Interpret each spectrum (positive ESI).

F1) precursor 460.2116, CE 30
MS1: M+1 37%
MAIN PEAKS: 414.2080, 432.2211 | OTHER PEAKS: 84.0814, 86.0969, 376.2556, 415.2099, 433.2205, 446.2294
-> Losses from the precursor: CH2O2 to 414.2080. Fragments with one fitting formula: 86.0969 C5H12N+, 84.0814 C5H10N+. No formula scored well. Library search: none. RT 13.2 min.

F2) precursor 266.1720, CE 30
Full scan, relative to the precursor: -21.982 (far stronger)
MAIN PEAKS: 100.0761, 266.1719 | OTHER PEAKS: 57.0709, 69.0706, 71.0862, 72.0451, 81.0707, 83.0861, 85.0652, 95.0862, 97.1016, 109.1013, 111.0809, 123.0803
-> Fragments with one fitting formula: 111.0809 C7H11O+, 109.1013 C8H13+, 100.0761 C5H10NO+, 97.1016 C7H13+, 95.0862 C7H11+, 85.0652 C5H9O+, 83.0861 C6H11+, 81.0707 C6H9+, 72.0451 C3H6NO+, 71.0862 C5H11+, 69.0706 C5H9+. Formula candidates: C13H25NNaO3+ (75% of fragment height). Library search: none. RT 12.8 min.

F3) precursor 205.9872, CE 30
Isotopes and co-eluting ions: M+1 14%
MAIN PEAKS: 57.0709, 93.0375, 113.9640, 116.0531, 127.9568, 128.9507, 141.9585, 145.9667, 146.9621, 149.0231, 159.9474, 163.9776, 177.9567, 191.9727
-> Reads as inorganic or metal-containing ion. RT 12.8 min.

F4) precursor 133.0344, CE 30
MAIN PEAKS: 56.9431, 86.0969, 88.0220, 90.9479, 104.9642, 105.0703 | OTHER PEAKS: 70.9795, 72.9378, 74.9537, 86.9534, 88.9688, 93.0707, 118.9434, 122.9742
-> No formula scored well. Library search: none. RT 12.3 min.

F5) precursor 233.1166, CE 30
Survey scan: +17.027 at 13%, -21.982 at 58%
MAIN PEAKS: 149.0594 [C9H9O2+ (loss of C5H8O)], 205.1226 [C13H17O2+ (loss of CO)], 233.1166 [precursor] | OTHER PEAKS: 69.0342 [C4H5O+], 174.1288, 206.1263
-> Best ion formula, uncertain: C14H17O3+. Another ion of the same compound would help confirm this. RT 12.3 min.

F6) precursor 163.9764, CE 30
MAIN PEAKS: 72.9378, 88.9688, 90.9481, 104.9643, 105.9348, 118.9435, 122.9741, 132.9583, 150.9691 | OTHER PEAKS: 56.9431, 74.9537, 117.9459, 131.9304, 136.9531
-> Reads as inorganic or metal-containing ion. RT 13.5 min.

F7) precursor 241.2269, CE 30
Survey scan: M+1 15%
MAIN PEAKS: 73.0408 [C2H5N2O+], 129.1023 [C6H13N2O+], 241.2285 [precursor] | OTHER PEAKS: 57.0709 [C4H9+], 61.0406, 69.0706 [C5H9+], 71.0863 [C5H11+], 83.0862 [C6H11+], 85.1018 [C6H13+], 97.1017 [C7H13+], 111.1174 [C8H15+], 125.1323 [C9H17+], 198.2217 [C13H28N+ (loss of HNCO)], 224.2023 [C14H26NO+ (loss of NH3)]
-> Ion C14H29N2O+, likely [M+H]+ of C14H28N2O; structure open. RT 12.5 min.
Structure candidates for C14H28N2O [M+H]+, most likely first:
  4-undecylimidazolidin-2-one, CCCCCCCCCCCC1CNC(=O)N1: 0.08
  5,5-dipentyl-1,3-diazinan-2-one, CCCCCC1(CCCCC)CNC(=O)NC1: 0.07
  4,5,6-tri(propan-2-yl)-1,3-diazepan-2-one, CC(C)C1CNC(=O)NC(C(C)C)C1C(C)C: 0.04
  CCCCCC1(CCCCC)CCNC(=O)N1 (in silico): 0.03
  other: 0.78

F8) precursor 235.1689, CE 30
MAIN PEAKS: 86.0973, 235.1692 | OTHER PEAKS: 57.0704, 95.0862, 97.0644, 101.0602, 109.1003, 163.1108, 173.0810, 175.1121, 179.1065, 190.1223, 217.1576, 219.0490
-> Losses from the precursor: C4H8 to 179.1065. Fragments with one fitting formula: 101.0602 C5H9O2+, 95.0862 C7H11+, 86.0973 C5H12N+, 57.0704 C4H9+. Possible markers: 86.0973 (leucine or isoleucine immonium). No formula scored well. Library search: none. RT 13.0 min.

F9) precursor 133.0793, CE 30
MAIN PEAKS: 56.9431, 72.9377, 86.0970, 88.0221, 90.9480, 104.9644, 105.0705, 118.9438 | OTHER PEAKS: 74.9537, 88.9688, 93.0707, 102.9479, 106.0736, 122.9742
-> Best ion formula, uncertain: C5H13N2S+. Much of the strong signal is not assigned to this ion. RT 12.5 min.

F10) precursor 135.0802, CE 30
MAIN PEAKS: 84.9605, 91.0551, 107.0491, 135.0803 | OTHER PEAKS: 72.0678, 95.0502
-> Composition C9H11O+; not identified further. RT 12.8 min.

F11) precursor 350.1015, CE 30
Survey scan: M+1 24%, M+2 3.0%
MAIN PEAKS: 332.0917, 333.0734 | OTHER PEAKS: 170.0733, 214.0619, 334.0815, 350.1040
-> Composition C20H16NO5+; not identified further. RT 13.3 min.

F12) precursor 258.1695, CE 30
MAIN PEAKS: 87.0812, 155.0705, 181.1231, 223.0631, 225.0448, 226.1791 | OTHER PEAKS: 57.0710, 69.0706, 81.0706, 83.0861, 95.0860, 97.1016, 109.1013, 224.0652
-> Ion C13H24NO4+, likely [M+NH4]+ of C13H20O4; structure open. RT 13.5 min.

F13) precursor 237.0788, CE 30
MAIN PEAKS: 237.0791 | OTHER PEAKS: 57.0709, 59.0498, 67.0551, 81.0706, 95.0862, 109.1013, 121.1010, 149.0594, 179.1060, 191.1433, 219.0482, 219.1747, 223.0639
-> Fragments with one fitting formula: 109.1013 C8H13+, 95.0862 C7H11+, 81.0706 C6H9+, 59.0498 C3H7O+. No formula scored well. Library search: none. RT 13.3 min.

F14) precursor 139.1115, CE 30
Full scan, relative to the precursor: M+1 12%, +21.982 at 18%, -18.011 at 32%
MAIN PEAKS: 69.0706 [C5H9+ (loss of C4H6O)], 81.0707 [C6H9+ (loss of C3H6O)], 88.0793, 93.0707 [C7H9+ (loss of C2H6O)], 95.0862 [C7H11+ (loss of C2H4O)], 95.9005, 111.9690, 121.1023 [C9H13+ (loss of H2O)], 134.8557, 139.1128 [precursor]
-> Ion C9H15O+, likely [M+H]+ of C9H14O; structure open. RT 12.2 min.
Structure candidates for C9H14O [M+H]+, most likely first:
  Isophorone, CC1=CC(=O)CC(C)(C)C1: 0.17
  1,5-dimethylbicyclo[2.2.1]heptan-2-one, CC1CC2(C)CC1CC2=O: 0.04
  2-(3-methylcyclohex-2-en-1-yl)acetaldehyde, CC1=CC(CC=O)CCC1: 0.04
  other: 0.75

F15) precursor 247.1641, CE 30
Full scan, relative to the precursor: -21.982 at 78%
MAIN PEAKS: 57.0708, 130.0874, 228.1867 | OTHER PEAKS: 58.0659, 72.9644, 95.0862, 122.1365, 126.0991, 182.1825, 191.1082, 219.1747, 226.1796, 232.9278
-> Fragments with one fitting formula: 95.0862 C7H11+, 58.0659 C3H8N+. No formula scored well. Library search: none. RT 13.0 min.

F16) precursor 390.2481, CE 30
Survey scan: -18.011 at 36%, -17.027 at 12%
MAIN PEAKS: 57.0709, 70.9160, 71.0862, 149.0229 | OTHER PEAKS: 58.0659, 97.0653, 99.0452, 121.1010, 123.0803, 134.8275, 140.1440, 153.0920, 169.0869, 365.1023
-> Fragments with one fitting formula: 169.0869 C9H13O3+, 153.0920 C9H13O2+, 140.1440 C9H18N+, 97.0653 C6H9O+, 71.0862 C5H11+, 58.0659 C3H8N+. No formula scored well. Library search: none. RT 12.5 min.

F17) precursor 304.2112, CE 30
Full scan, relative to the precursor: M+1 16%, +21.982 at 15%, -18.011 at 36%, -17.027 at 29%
MAIN PEAKS: 69.0706 [C5H9+], 88.0762, 95.0862 [C7H11+], 97.0653 [C6H9O+], 111.1176 [C8H15+], 121.1010 [C9H13+], 127.0758 [C7H11O2+], 135.1175 [C10H15+], 139.0754 [C8H11O2+], 187.1492 [C14H19+], 205.1590 [C14H21O+ (loss of CH9NO4)], 219.8750, 223.1714, 251.1662 [C15H23O3+ (loss of 2 H2O + NH3)]
-> Composition C15H30NO5+; not identified further. RT 12.3 min.

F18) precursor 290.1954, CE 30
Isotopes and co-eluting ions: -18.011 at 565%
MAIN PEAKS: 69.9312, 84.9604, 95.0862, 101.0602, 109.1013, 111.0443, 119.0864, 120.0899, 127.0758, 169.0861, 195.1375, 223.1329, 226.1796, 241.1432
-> Best ion formula, uncertain: C14H28NO5+. RT 12.8 min.

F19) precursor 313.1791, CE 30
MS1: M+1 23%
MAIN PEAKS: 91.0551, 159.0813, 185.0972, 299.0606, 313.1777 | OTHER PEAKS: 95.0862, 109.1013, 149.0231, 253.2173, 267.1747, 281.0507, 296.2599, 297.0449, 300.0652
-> Losses from the precursor: CH2O2 to 267.1747. Fragments with one fitting formula: 109.1013 C8H13+, 95.0862 C7H11+, 91.0551 C7H7+. Possible markers: 91.0551 (benzyl or tropylium). No formula scored well. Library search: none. RT 13.4 min.

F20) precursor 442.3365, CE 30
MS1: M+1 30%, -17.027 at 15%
MAIN PEAKS: 59.0502 [C3H7O+], 117.0916 [C6H13O2+] | OTHER PEAKS: 57.0345 [C3H5O+], 58.0659, 99.0807 [C6H11O+], 121.1023, 123.0803 [C8H11O+], 175.1335 [C9H19O3+], 366.8487
-> Likely PPG (7), CC(O)COC(C)COC(C)COC(C)COC(C)COC(C)COC(C)CO (C21H44O8, [M+NH4]+). RT 13.3 min.
Structure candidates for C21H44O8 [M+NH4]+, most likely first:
  PPG (7), CC(O)COC(C)COC(C)COC(C)COC(C)COC(C)COC(C)CO: 0.84
  CC(O)COCC(C)OCC(C)OCC(C)OCC(C)OCC(C)OCC(C)O: 0.03
  other: 0.13

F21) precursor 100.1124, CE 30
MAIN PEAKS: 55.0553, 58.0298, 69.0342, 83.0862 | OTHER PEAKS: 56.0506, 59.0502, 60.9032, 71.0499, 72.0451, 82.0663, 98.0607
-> Losses from the precursor: NH3 to 83.0862, C2H7N to 55.0553. Fragments with one fitting formula: 83.0862 C6H11+. No formula scored well. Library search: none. RT 13.5 min.

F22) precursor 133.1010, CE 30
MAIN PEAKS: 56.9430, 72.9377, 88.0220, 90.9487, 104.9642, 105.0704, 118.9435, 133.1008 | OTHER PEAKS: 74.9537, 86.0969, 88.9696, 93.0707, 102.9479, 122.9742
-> Losses from the precursor: C2H4 to 105.0704. Fragments with one fitting formula: 105.0704 C8H9+, 93.0707 C7H9+. No formula scored well. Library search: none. RT 12.9 min.

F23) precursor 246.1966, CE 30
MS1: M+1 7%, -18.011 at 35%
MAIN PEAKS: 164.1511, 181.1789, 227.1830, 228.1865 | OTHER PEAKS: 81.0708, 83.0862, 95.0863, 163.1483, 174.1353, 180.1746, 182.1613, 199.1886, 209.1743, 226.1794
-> Fragments with one fitting formula: 81.0708 C6H9+. No formula scored well. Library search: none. RT 12.9 min.

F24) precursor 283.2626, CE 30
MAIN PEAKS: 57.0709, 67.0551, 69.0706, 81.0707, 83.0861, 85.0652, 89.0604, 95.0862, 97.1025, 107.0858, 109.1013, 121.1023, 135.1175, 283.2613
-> Fragments with one fitting formula: 109.1013 C8H13+, 95.0862 C7H11+, 89.0604 C4H9O2+, 85.0652 C5H9O+, 83.0861 C6H11+, 81.0707 C6H9+, 69.0706 C5H9+. Possible markers: 89.0604 (polyethylene glycol unit). No formula scored well. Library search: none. RT 12.4 min.

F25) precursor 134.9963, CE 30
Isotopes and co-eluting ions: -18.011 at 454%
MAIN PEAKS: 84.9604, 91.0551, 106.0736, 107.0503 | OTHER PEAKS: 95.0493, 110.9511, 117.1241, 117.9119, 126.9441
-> No formula scored well. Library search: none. RT 12.7 min.

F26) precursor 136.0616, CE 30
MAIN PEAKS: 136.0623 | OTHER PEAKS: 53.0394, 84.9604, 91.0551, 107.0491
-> Best ion formula, uncertain: C5H6N5+. RT 12.7 min.

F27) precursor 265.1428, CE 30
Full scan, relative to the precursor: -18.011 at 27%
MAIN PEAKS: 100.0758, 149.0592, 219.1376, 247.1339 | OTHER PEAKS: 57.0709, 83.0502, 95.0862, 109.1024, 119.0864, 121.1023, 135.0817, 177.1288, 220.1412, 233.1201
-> Ion C15H21O4+, likely [M+H]+ of C15H20O4; structure open. RT 13.1 min.

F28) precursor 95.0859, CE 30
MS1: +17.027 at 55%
MAIN PEAKS: 67.0551 [C5H7+ (loss of C2H4)], 95.0864 [precursor] | OTHER PEAKS: 53.0394 [C4H5+ (loss of C3H6)]
-> Best ion formula, uncertain: C7H11+. RT 12.5 min.
Structure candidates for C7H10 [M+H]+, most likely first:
  2-ethyl-4-methylbicyclo[1.1.0]but-1(3)-ene, CCC1C2=C1C2C: 0.04
  1-ethynyl-2,3-dimethylcyclopropane, C#CC1C(C)C1C: 0.04
  1-ethyl-2-ethynylcyclopropane, C#CC1CC1CC: 0.03
  other: 0.89

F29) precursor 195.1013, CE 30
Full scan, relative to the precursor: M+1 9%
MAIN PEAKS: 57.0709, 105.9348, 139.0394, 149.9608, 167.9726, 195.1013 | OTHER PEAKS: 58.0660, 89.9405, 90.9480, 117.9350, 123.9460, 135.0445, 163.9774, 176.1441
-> Ion C11H15O3+, likely [M+H]+ of C11H14O3; structure open. RT 12.6 min.

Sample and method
Source: Homo sapiens
MS platform: Agilent 6545 QTOF
Genotype: KDM2B knockdown (shKDM2B)
Material: breast cancer cells
Strain: MDA-MB-231
Extract: 80% methanol
This injection: chromatography: Reversed phase; Agilent InfityLab Poroshell 120 SB-C18 (100 x 2.1mm, 2.7um)
Project: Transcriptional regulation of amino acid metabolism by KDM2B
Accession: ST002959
